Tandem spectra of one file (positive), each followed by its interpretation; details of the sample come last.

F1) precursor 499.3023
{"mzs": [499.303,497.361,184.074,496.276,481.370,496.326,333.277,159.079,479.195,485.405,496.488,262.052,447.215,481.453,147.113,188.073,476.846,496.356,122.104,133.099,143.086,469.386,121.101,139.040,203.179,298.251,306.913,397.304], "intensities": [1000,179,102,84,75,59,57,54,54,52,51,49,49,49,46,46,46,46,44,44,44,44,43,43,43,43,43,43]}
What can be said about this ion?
Small ions: 121.101 C9H13+. No formula scored well. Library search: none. Elutes at 657 s.

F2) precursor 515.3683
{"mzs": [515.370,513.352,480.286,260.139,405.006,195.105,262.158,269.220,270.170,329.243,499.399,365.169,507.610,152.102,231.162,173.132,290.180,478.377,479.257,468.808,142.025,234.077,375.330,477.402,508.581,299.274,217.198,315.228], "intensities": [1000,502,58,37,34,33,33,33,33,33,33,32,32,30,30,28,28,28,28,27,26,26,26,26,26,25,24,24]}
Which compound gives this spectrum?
Ion formula probably C30H52NaO5+. This scan alone may not settle the call. Elutes at 658 s.

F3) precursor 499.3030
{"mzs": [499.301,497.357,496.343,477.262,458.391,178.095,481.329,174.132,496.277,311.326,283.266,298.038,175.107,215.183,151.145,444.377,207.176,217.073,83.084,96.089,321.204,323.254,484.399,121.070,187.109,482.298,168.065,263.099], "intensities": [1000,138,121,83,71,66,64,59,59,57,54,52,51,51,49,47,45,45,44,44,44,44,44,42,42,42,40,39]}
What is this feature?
Small ions: 168.065 C8H10NO3+. No formula scored well. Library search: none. Elutes at 658 s.

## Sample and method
Organism or sample type: Mus musculus
Mass spectrometer: maXis
Preparation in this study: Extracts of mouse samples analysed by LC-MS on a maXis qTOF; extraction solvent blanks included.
Model: MUP-uPA
Genotype: Iga knockout
Data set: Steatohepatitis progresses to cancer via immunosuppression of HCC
